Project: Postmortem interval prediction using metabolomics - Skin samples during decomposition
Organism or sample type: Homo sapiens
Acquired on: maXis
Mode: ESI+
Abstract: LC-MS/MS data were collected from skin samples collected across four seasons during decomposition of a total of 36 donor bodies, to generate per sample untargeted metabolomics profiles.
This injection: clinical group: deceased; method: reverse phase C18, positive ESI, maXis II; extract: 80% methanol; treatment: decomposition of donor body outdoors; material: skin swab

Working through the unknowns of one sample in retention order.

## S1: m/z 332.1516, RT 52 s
(105.0378 9)
(148.9986 9)
(149.0267 12)
(149.0598 100) C9H9O2+
(150.0334 8)
(150.0532 18)
(197.0807 3)
(253.0769 6)
(303.0456 3)
(315.0977 7)
(315.1252 20) C18H19O5+
Annotation: Best ion formula, uncertain: C18H22NO5+. A better scan would help confirm this. (p = 0.68).
Possible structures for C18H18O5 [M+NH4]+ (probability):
- Diethylene glycol dibenzoate, O=C(OCCOCCOC(=O)c1ccccc1)c1ccccc1, p=24%
- not listed, p=76%

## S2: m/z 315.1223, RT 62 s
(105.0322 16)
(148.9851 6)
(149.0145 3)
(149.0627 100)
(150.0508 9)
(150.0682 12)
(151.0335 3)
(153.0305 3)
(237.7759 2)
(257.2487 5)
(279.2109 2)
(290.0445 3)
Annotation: Ion formula C18H19O5+; adduct and structure open. A better scan would help confirm this. Much of the strong signal is not assigned to this ion.

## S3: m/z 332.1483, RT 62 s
(105.0359 17)
(149.0608 100) C9H9O2+ (*CCOC(=O)c1ccccc1)
(150.0543 9) C8H8NO2+
(196.9535 3)
(207.0620 6)
(219.1738 3)
(315.1207 13) C18H19O5+
Annotation: Likely Diethylene glycol dibenzoate, O=C(OCCOCCOC(=O)c1ccccc1)c1ccccc1 (C18H18O5, [M+NH4]+). Class: Benzene and substituted derivatives. (p = 0.86).
Possible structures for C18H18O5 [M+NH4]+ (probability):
- Diethylene glycol dibenzoate, O=C(OCCOCCOC(=O)c1ccccc1)c1ccccc1, p=86%
- not listed, p=14%

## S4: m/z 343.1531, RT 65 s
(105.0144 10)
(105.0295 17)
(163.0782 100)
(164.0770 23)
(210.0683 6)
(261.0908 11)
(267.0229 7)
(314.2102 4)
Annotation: Ion formula C20H23O5+; adduct and structure open. A better scan would help confirm this. Much of the strong signal is not assigned to this ion.

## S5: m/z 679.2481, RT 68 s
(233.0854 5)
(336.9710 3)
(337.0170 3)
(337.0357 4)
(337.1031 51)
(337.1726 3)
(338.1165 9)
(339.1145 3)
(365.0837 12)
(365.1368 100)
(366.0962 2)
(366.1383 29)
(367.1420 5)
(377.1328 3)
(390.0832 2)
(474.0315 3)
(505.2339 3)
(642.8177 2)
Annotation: Unknown.

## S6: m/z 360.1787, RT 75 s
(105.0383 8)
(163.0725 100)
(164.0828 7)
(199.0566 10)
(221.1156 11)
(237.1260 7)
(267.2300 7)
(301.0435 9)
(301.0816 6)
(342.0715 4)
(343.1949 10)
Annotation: Best ion formula, uncertain: C20H26NO5+. Much of the strong signal is not assigned to this ion.

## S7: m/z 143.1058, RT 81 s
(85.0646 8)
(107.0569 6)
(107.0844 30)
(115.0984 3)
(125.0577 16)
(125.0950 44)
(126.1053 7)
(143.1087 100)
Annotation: Mass differences fit H2O to 125.0950, 2 H2O to 107.0844.

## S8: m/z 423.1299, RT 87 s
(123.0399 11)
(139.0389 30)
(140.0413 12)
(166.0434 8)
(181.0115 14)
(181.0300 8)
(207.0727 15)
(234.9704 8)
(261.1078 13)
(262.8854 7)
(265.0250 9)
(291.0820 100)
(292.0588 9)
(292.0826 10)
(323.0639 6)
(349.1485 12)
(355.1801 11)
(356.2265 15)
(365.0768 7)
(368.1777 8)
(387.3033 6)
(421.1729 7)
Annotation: Best ion formula, uncertain: C20H23O10+. Much of the strong signal is not assigned to this ion.

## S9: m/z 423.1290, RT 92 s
(105.0337 7) C7H5O+
(139.0330 13)
(180.9960 5) C4H5O8+
(181.0808 5)
(183.0792 5) C13H11O+
(207.0425 5)
(207.0641 4) C11H11O4+
(233.0564 5)
(237.0593 4) C8H13O8+
(261.1108 12) C15H17O4+
(265.0519 5)
(273.0536 5)
(273.0782 6) C15H13O5+
(289.7932 5)
(291.0865 100) C15H15O6+
(292.0536 5)
(292.0894 13)
(295.2001 6)
(321.2011 5)
(337.1833 5)
(355.1900 5)
(367.1872 5)
Annotation: Best ion formula, uncertain: C20H23O10+. (p = 0.59)

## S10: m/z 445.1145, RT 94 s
(183.0844 12) C6H15O6+
(225.0799 18)
(233.0365 16)
(233.0609 24)
(233.0765 30) C11H14NaO4+
(286.0628 14)
(337.1001 9)
(355.2094 19)
(357.0563 15) C16H14NaO8+
(383.0974 17)
(417.0940 16)
(443.3422 11)
(445.1104 100) C20H22NaO10+ precursor
Annotation: Best ion formula, uncertain: C20H22NaO10+. This ion alone may not settle the call. (p = 0.62)

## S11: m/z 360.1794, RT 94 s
(105.0383 7)
(155.0666 8)
(162.8181 8)
(163.0383 16) C9H7O3+
(163.0752 100) C10H11O2+
(199.0639 16)
(245.0679 8)
(275.1616 8) C17H23O3+
(302.9309 8)
(313.2067 13)
(317.1234 7)
(341.2748 9)
(357.2137 9)
(357.2710 7)
Annotation: Ion formula C20H26NO5+; adduct and structure open. A better scan would help confirm this. (p = 0.95).
Possible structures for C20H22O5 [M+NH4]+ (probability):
- Di(propylene glycol) dibenzoate, CC(COCC(C)OC(=O)c1ccccc1)OC(=O)c1ccccc1, p=29%
- not listed, p=71%

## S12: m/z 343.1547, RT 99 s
(105.0359 15)
(146.0437 3)
(163.0748 100) C10H11O2+
(164.0558 4)
(164.0838 5)
(181.0762 3)
(183.1025 10) C10H15O3+
(223.0509 3)
(247.0875 6)
(264.9860 3)
(296.1400 4)
(327.1161 2)
(341.1454 3)
(341.2652 3)
(343.1572 4) C20H23O5+ precursor
Annotation: Tentatively Di(propylene glycol) dibenzoate, CC(COCC(C)OC(=O)c1ccccc1)OC(=O)c1ccccc1 (C20H22O5, [M+H]+). Class: Benzene and substituted derivatives. A better scan would help confirm this. (p = 0.54).
Possible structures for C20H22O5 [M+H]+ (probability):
- Di(propylene glycol) dibenzoate, CC(COCC(C)OC(=O)c1ccccc1)OC(=O)c1ccccc1, p=54%
- 2-(2-benzoyloxypropoxy)propyl benzoate, CC(COC(=O)c1ccccc1)OCC(C)OC(=O)c1ccccc1, p=18%
- 3-(3-benzoyloxypropoxy)propyl benzoate, O=C(OCCCOCCCOC(=O)c1ccccc1)c1ccccc1, p=6%
- 2-(1-benzoyloxypropan-2-yloxy)propyl benzoate, CC(COC(=O)c1ccccc1)OC(C)COC(=O)c1ccccc1, p=6%
- not listed, p=16%

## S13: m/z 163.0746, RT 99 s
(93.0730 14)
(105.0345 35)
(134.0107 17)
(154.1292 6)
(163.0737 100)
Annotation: Likely formula C10H10O2 ([M+H]+, ion C10H11O2+).

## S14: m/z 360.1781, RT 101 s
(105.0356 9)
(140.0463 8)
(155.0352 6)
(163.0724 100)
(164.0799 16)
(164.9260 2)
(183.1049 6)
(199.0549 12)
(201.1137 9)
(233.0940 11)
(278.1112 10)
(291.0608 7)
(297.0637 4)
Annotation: Best ion formula, uncertain: C20H26NO5+. A better scan would help confirm this. Much of the strong signal is not assigned to this ion.

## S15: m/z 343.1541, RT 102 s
(105.0295 12)
(124.0145 6)
(153.0966 7)
(163.0766 100) C10H11O2+ (*CC(C)OC(=O)c1ccccc1)
(164.0837 20)
(181.0802 6)
(183.0980 7)
(319.0741 5)
(321.0266 6)
(332.2181 5)
(341.0537 3)
(341.1655 5)
(341.2666 5)
(343.1553 5) C20H23O5+ precursor
Annotation: Likely Di(propylene glycol) dibenzoate, CC(COCC(C)OC(=O)c1ccccc1)OC(=O)c1ccccc1 (C20H22O5, [M+H]+). A better scan would help confirm this. (p = 0.78).
Possible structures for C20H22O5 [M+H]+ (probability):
- Di(propylene glycol) dibenzoate, CC(COCC(C)OC(=O)c1ccccc1)OC(=O)c1ccccc1, p=78%
- not listed, p=22%

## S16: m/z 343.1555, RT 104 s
(105.0247 13)
(111.0875 5)
(148.9880 3)
(163.0750 100) C10H11O2+ (*CC(C)OC(=O)c1ccccc1)
(164.0811 11)
(183.0953 7)
(185.1011 3)
(194.1300 3)
(195.0463 4)
(251.0450 4)
(259.0975 3)
(266.2634 2)
(324.0747 5)
Annotation: Likely Di(propylene glycol) dibenzoate, CC(COCC(C)OC(=O)c1ccccc1)OC(=O)c1ccccc1 (C20H22O5, [M+H]+). A better scan would help confirm this. (p = 0.74).
Possible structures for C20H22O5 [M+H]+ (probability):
- Di(propylene glycol) dibenzoate, CC(COCC(C)OC(=O)c1ccccc1)OC(=O)c1ccccc1, p=74%
- 2-(2-benzoyloxypropoxy)propyl benzoate, CC(COC(=O)c1ccccc1)OCC(C)OC(=O)c1ccccc1, p=8%
- not listed, p=18%

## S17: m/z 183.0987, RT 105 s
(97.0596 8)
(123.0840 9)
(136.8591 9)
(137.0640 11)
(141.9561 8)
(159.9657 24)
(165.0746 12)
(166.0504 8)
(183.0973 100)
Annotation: Reads as inorganic or metal-containing ion. A better scan would help confirm this. (p = 0.78)

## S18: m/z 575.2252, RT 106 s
(119.0898 10)
(226.1024 8)
(233.0768 7) C11H14NaO4+
(239.0956 8)
(259.1030 13) C8H19O9+
(261.1044 31)
(285.0514 8) C17H10NaO3+
(287.0519 14)
(289.0759 8)
(290.8432 7)
(337.0063 9)
(337.0615 15)
(337.1037 100)
(338.1066 31)
(339.1119 8)
(361.0770 14)
(365.1337 85) C20H22NaO5+
(366.1398 23)
(377.0949 10)
(389.0173 7)
(393.1117 7) C17H22NaO9+
(417.0684 9)
Annotation: Likely formula C31H36O9 ([M+Na]+, ion C31H36NaO9+). A better scan would help confirm this. (p = 0.73)

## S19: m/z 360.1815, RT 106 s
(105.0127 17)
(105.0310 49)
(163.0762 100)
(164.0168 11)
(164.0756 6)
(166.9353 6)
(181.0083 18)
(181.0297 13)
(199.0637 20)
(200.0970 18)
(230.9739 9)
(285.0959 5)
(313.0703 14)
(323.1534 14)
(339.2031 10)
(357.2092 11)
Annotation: Ion formula C20H26NO5+; adduct and structure open. A better scan would help confirm this. Much of the strong signal is not assigned to this ion.

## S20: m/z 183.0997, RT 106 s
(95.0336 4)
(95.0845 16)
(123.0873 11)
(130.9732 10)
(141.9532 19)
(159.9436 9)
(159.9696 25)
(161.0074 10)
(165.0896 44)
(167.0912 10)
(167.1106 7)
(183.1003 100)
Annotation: Ion formula C10H15O3+; adduct and structure open. A better scan would help confirm this.

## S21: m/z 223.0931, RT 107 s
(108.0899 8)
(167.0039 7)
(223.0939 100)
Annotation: Best ion formula, uncertain: C10H16NaO4+. A better scan would help confirm this. (p = 0.69)

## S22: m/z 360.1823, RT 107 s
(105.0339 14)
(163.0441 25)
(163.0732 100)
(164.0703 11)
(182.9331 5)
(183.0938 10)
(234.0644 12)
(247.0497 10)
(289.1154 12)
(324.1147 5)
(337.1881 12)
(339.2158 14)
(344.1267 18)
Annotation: Ion formula C20H26NO5+; adduct and structure open. A better scan would help confirm this. Much of the strong signal is not assigned to this ion.
